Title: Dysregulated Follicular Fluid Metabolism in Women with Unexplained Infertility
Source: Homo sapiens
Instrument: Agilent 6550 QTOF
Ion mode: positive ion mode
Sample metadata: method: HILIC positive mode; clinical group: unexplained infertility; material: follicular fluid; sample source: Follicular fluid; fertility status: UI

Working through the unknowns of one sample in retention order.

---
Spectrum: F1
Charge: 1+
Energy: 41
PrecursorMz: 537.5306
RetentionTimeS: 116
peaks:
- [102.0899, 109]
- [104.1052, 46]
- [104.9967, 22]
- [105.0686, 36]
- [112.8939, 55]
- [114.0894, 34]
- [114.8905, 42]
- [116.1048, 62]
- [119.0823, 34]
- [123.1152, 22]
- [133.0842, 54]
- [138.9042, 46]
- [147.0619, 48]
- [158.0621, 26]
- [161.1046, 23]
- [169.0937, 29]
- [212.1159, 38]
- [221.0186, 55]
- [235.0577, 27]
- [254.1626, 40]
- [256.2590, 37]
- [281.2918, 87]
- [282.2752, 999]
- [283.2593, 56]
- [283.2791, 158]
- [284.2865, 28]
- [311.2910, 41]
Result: [M+H]+ of C34H68N2O2; a weak lead is N-[2-(hexadecanoylamino)ethyl]hexadecanamide, CCCCCCCCCCCCCCCC(=O)NCCNC(=O)CCCCCCCCCCCCCCC or something close to it. Class: Fatty Acyls. This scan alone may not settle the call.
Annotated peaks: 102.0899 = C5H12NO+ | 104.1052 = C5H14NO+ | 281.2918 = C18H37N2+ | 282.2752 = C18H36NO+ | 283.2593 = C18H35O2+ | 311.2910 = C20H39O2+
Candidates for C34H68N2O2 [M+H]+, with the chance of each: N-[2-(hexadecanoylamino)ethyl]hexadecanamide, CCCCCCCCCCCCCCCC(=O)NCCNC(=O)CCCCCCCCCCCCCCC: 0.62 | none of these: 0.38

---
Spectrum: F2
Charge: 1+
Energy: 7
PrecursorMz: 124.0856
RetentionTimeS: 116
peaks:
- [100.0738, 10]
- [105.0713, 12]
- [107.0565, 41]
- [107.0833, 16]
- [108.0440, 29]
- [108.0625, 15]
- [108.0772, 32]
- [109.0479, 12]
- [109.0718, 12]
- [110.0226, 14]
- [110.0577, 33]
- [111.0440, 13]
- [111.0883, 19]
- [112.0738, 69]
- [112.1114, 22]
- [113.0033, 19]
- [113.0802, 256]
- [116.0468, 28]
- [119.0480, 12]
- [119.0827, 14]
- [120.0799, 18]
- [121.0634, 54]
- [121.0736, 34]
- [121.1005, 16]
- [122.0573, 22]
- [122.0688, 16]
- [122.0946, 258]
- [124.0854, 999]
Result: No formula scored well. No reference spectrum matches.

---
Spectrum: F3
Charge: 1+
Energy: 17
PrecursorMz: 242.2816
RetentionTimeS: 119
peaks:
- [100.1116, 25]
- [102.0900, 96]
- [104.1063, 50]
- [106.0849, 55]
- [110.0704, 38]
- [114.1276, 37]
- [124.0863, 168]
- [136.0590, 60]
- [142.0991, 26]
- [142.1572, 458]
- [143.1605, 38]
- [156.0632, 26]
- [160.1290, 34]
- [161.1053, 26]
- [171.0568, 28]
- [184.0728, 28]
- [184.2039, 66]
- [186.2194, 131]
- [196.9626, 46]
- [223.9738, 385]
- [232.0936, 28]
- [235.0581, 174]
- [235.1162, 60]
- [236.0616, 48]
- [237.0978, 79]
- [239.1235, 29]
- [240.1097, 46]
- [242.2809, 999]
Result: Ion formula probably C16H36N+.

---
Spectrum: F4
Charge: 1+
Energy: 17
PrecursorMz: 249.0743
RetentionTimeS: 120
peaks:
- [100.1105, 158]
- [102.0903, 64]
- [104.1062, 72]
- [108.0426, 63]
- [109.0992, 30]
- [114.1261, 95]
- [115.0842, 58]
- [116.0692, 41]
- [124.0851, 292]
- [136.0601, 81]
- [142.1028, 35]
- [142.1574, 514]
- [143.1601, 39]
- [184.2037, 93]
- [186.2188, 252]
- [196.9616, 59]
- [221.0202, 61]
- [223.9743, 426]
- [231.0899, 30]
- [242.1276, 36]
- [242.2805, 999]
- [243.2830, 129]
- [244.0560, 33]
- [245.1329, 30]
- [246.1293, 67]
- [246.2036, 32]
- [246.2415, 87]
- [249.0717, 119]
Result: Low-mass fragments fit 124.0851 C6H10N3+, 104.1062 C5H14NO+, 100.1105 C6H14N+. No formula scored well. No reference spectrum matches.

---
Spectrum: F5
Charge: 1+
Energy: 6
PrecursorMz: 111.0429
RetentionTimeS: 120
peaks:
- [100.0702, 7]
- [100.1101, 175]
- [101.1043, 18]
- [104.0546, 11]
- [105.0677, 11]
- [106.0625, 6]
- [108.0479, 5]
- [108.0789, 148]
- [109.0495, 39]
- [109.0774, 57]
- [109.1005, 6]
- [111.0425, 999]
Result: Ion formula probably C6H7O2+. Possibly formed in the source.

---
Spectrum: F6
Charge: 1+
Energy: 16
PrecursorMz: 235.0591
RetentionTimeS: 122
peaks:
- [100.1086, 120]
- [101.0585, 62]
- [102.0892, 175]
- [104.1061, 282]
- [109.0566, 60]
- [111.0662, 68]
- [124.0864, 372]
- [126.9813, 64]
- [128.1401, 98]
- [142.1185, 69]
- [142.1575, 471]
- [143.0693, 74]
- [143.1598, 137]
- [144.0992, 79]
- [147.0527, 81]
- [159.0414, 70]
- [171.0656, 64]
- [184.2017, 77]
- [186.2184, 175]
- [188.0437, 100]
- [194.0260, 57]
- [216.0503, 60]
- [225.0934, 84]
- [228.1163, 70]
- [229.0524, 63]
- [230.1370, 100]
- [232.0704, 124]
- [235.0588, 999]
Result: No formula scored well. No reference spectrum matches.

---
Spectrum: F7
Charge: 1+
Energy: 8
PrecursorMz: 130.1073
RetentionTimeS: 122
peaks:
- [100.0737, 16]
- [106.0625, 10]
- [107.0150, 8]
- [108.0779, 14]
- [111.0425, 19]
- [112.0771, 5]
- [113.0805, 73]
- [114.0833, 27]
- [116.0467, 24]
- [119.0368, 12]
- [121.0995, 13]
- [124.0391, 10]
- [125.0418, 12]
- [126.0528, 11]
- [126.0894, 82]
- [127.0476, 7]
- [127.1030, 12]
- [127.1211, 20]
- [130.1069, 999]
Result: Ion formula probably C4H12N5+. This scan alone may not settle the call.

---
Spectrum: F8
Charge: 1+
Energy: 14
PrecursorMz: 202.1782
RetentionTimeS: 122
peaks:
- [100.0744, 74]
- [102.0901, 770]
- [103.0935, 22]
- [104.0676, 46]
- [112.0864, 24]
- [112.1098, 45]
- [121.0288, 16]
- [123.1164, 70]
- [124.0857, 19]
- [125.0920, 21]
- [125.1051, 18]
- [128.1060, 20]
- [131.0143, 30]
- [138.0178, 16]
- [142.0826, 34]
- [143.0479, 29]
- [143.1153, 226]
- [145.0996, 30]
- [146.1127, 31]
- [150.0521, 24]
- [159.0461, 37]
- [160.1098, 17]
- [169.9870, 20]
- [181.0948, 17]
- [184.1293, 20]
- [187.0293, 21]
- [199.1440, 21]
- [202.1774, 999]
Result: [M+H]+ of C11H23NO2; a weak lead is 4-Hydroxy-1-(2-hydroxyethyl)-2,2,6,6-tetramethylpiperidine, CC1(C)CC(O)CC(C)(C)N1CCO or something close to it.
Annotated peaks: 100.0744 = C5H10NO+ | 102.0901 = C5H12NO+ | 123.1164 = C9H15+ | 202.1774 = C11H24NO2+ precursor
Candidates for C11H23NO2 [M+H]+, with the chance of each: 4-Hydroxy-1-(2-hydroxyethyl)-2,2,6,6-tetramethylpiperidine, CC1(C)CC(O)CC(C)(C)N1CCO: 0.43 | none of these: 0.57

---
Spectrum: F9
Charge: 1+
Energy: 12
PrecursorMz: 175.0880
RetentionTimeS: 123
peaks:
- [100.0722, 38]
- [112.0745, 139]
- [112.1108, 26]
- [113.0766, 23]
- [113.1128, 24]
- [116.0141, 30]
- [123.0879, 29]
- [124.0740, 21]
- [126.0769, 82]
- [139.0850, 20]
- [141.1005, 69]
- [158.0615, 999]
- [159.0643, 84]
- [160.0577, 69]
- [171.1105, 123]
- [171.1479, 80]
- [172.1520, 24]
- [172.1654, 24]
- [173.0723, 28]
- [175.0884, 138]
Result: Mass differences fit NH3 to 158.0615. Tentative formulas, best first: C7H15N2OS+ (score 0.36, explains 51%). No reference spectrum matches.

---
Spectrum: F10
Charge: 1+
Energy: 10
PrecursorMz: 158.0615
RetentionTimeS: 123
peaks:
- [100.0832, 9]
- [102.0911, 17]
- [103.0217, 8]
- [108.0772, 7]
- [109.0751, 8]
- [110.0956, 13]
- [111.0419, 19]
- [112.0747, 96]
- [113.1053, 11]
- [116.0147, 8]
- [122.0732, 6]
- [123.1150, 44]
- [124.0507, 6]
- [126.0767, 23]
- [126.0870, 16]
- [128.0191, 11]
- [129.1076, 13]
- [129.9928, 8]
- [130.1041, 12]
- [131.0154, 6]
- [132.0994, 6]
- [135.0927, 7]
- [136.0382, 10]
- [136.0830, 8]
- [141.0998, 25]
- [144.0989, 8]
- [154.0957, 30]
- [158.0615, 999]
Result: Low-mass fragments fit 110.0956 C7H12N+, 109.0751 C6H9N2+. No formula scored well. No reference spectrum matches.

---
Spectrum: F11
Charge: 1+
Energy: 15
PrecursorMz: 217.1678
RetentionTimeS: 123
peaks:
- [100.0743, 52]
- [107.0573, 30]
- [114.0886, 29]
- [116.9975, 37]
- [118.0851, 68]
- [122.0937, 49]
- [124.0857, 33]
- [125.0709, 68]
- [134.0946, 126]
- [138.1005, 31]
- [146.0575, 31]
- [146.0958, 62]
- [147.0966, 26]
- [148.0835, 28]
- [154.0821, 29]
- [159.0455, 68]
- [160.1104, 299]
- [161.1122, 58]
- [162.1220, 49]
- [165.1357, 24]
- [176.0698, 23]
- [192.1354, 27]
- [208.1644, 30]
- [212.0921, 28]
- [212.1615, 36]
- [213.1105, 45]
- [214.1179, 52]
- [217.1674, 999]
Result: Low-mass fragments fit 160.1104 C11H14N+, 146.0958 C10H12N+, 134.0946 C9H12N+. Tentative formulas, best first: C14H21N2+ (score 0.10, explains 24%). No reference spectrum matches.

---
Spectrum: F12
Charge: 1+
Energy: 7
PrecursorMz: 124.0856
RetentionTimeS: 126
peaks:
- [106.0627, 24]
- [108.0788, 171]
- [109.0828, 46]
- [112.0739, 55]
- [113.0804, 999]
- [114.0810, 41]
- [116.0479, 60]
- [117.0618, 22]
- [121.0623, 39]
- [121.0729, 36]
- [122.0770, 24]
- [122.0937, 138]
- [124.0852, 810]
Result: Ion formula probably C6H10N3+. The call may need more than this one scan. Some main peaks are unassigned, so the spectrum may be mixed.

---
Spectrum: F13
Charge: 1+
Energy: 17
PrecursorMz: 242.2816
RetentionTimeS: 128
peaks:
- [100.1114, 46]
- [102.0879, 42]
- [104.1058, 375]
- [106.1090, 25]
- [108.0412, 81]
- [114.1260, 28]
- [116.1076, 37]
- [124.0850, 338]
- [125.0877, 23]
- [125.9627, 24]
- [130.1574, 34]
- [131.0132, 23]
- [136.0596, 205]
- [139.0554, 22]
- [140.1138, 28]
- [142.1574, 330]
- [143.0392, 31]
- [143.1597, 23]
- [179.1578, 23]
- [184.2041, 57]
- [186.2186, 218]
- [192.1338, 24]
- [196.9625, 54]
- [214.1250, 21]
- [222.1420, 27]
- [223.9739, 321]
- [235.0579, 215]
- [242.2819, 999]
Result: Ion formula C16H36N+; adduct and structure open. Some main peaks are unassigned, so the spectrum may be mixed.

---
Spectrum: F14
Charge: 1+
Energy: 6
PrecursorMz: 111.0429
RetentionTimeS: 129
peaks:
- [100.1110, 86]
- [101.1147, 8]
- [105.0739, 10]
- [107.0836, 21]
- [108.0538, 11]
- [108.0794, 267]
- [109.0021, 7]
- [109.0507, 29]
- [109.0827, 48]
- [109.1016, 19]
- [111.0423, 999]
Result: Ion formula probably C6H7O2+. Possibly formed in the source.

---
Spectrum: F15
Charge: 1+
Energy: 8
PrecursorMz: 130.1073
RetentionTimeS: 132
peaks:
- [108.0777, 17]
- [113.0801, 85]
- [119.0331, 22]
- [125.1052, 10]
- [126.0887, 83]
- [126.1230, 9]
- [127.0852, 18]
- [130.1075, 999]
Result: Ion formula C4H12N5+; adduct and structure open. This scan alone may not settle the call.
